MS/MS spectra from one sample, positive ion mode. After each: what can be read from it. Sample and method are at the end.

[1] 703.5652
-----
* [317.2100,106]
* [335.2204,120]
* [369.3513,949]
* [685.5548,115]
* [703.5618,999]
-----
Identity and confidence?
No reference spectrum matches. Formula candidates: C47H75O4+ 0.90. If right, neutral C47H74O4, [M+H]+. If C47H75O4+: assigned ions: 685.5548 C47H73O3+, 369.3513 C27H45+, 335.2204 C20H31O4+, 317.2100 C20H29O3+. Mass differences fit H2O to 685.5548. Elutes at 8.0 min.

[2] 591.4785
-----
* [147.1177,41] [C11H15+]
* [223.1343,80] [C13H19O3+]
* [287.2726,49] [C21H35+]
* [369.3514,999] [C27H45+]
* [591.4716,137]
-----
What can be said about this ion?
[M+H]+ of C40H62O3; a weak lead is Cc1ccc(OCCCCCC(=O)OC2CCC3(C)C(=CCC4C3CCC3(C)C(C(C)CCCC(C)C)CCC43)C2)cc1 or something close to it. Likely class: Steroids and steroid derivatives. Confidence 0.51. Elutes at 8.1 min.
Ranked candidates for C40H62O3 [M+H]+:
Cc1ccc(OCCCCCC(=O)OC2CCC3(C)C(=CCC4C3CCC3(C)C(C(C)CCCC(C)C)CCC43)C2)cc1: 0.23
CCCCCCOc1ccc(C(=O)OC2CCC3(C)C(=CCC4C3CCC3(C)C(C(C)CCCC(C)C)CCC43)C2)cc1: 0.20
CCCCCCCCC1CCC2C3CC=C4CC(OC(=O)Oc5ccc(CCCCCC)cc5)CCC4(C)C3CCC12C: 0.08
CCCCCCOc1ccccc1C(=O)OC1CCC2(C)C(=CCC3C2CCC2(C)C(C(C)CCCC(C)C)CCC32)C1: 0.05
none of these: 0.44

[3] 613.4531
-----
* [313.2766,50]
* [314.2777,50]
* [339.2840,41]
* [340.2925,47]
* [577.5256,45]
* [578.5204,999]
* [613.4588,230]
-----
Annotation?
Composition C40H62NaO3+; not identified further. Another ion of the same compound would help confirm this. Much of the strong signal is not assigned to this ion. Elutes at 8.1 min.

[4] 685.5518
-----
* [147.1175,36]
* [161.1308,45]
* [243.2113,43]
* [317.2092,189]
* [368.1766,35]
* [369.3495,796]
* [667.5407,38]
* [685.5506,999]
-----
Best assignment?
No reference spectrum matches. Formula candidates: C45H74NaO3+ 0.14. Elutes at 8.0 min.

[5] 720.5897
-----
* [317.2118,267] [C20H29O3+]
* [369.3519,999] [C27H45+]
* [535.4161,48] [C36H55O3+ loss of C11H23NO]
* [685.5532,457] [C47H73O3+ loss of H2O + NH3]
* [703.5641,116] [C47H75O4+ loss of NH3]
* [720.5905,278] [precursor]
-----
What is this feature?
[M+NH4]+ of C47H74O4; best candidate, uncertain: CCCCCC(O)C=CC1C(=O)C=CC1CC=CCCCC(=O)OC1CCC2(C)C(=CCC3C2CCC2(C)C(C(C)CCCC(C)C)CCC32)C1. Likely class: Steroids and steroid derivatives. Confidence 0.60. Elutes at 8.1 min.
Ranked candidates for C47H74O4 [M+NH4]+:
CCCCCC(O)C=CC1C(=O)C=CC1CC=CCCCC(=O)OC1CCC2(C)C(=CCC3C2CCC2(C)C(C(C)CCCC(C)C)CCC32)C1: 0.60
none of these: 0.40

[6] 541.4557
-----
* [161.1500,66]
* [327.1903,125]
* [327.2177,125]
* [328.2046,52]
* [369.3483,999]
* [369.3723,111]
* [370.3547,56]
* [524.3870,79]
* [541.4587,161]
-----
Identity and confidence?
Ion formula probably C36H61O3+. A better scan would help confirm this. Elutes at 8.0 min.

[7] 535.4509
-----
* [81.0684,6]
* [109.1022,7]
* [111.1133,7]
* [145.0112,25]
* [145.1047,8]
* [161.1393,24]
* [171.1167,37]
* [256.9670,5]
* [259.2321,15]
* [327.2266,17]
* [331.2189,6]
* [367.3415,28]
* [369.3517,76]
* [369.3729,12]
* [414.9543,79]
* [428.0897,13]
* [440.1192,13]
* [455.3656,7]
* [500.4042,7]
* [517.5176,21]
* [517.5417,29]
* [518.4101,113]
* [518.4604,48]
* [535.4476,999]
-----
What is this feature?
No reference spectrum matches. No confident formula. Small ions: 161.1393 C6H17N4O+, 109.1022 C8H13+. Elutes at 8.0 min.

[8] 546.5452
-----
* [89.0612,80]
* [133.0863,38]
* [133.0971,25]
* [151.0969,562] [C6H15O4+]
* [191.1086,30]
* [333.3040,66]
* [403.2389,44]
* [529.3730,151]
* [529.3992,75]
* [529.4570,34]
* [546.5486,999] [precursor]
-----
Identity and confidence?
Ion formula probably C33H72NO4+. A better scan would help confirm this. Confidence 0.73. Elutes at 8.1 min.
Ranked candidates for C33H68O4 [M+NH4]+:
CCCCCCCCCCCCCCCCCCCCCCCCCCCOCCOCCOCCO (in silico): 0.12
none of these: 0.88

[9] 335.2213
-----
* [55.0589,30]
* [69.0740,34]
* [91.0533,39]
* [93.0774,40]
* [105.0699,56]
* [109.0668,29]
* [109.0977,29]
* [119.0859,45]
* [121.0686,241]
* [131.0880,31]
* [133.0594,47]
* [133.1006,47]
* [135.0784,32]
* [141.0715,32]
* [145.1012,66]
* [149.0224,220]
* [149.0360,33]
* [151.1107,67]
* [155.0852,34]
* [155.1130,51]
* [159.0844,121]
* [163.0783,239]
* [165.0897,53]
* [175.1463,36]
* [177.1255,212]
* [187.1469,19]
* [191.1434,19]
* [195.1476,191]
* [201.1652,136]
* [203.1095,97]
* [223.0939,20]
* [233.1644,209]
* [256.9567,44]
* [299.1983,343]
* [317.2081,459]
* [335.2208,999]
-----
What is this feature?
Ion C20H31O4+, likely [M+H]+ of C20H30O4; structure open. Elutes at 8.2 min.

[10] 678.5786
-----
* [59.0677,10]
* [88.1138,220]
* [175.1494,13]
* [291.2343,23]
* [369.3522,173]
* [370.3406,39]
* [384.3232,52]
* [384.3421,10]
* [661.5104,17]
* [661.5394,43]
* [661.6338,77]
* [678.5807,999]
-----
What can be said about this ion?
Ion formula probably C45H76NO3+. Another ion of the same compound would help confirm this. Elutes at 8.1 min.

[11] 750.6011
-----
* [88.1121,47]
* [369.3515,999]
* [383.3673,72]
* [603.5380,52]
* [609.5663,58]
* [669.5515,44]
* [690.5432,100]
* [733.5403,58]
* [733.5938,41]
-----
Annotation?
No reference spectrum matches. Formula candidates: C48H80NO5+ 0.51. If C48H80NO5+: assigned ions: 690.5432 C45H72NO4+, 609.5663 C42H73O2+, 603.5380 C39H71O4+, 383.3673 C28H47+, 369.3515 C27H45+. Elutes at 7.9 min.

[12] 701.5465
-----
* [135.1163,12] [C10H15+]
* [161.1305,17]
* [175.1476,22]
* [233.2321,13]
* [273.2581,13]
* [315.2025,31]
* [332.1533,12]
* [332.2244,34]
* [333.2140,101]
* [367.3392,34] [C27H43+]
* [369.3515,258]
* [370.3551,39]
* [383.3680,87]
* [683.5417,19] [C45H72NaO3+ loss of H2O]
* [701.5520,999] [precursor]
-----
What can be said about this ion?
Likely the lipid CE 18:3;O2 (C45H74O4, [M+Na]+). Another ion of the same compound would help confirm this. Confidence 0.83. Elutes at 8.1 min.

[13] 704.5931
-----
* [335.2213,54]
* [369.3517,999] [C27H45+]
* [370.3539,350]
* [686.5568,57]
* [687.5694,184] [C47H75O3+ loss of NH3]
-----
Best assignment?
Ion formula probably C47H78NO3+. Confidence 0.58. Elutes at 8.1 min.

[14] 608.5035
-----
* [223.1337,126] [C13H19O3+]
* [369.3509,999] [C27H45+]
* [591.4761,268] [C40H63O3+ loss of NH3]
-----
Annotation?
[M+NH4]+ of C40H62O3; a weak lead is Cc1ccc(OCCCCCC(=O)OC2CCC3(C)C(=CCC4C3CCC3(C)C(C(C)CCCC(C)C)CCC43)C2)cc1 or something close to it. Likely class: Steroids and steroid derivatives. Confidence 0.51. Elutes at 8.1 min.
Ranked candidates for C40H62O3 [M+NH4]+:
CCCCCCOc1ccc(C(=O)OC2CCC3(C)C(=CCC4C3CCC3(C)C(C(C)CCCC(C)C)CCC43)C2)cc1: 0.30
Cc1ccc(OCCCCCC(=O)OC2CCC3(C)C(=CCC4C3CCC3(C)C(C(C)CCCC(C)C)CCC43)C2)cc1: 0.20
CCCCCCCCC1CCC2C3CC=C4CC(OC(=O)Oc5ccc(CCCCCC)cc5)CCC4(C)C3CCC12C: 0.07
CCCCCCOc1ccccc1C(=O)OC1CCC2(C)C(=CCC3C2CCC2(C)C(C(C)CCCC(C)C)CCC32)C1: 0.04
none of these: 0.39

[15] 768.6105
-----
* [161.1291,41]
* [333.2053,140] [C20H29O4+]
* [369.3509,999] [C27H45+]
* [370.3571,45]
* [383.3721,68]
* [397.3819,317] [C29H49+]
* [398.3878,80]
* [400.2110,45] [C23H30NO5+]
* [579.5425,49]
* [701.5521,501] [C47H73O4+ loss of CH9NO2]
* [719.5737,43]
* [733.6111,86]
* [751.5972,60]
-----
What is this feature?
Ion C48H82NO6+, likely [M+NH4]+ of C48H78O6; structure open. Confidence 0.71. Elutes at 8.1 min.

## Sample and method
Species: Rattus norvegicus
Time: 52 weeks of diet
Method: reversed phase LC-QTOF
Feeding state: Fast
Treatment: ad libitum feeding
Genotype: high capacity runner
Material: plasma
Project: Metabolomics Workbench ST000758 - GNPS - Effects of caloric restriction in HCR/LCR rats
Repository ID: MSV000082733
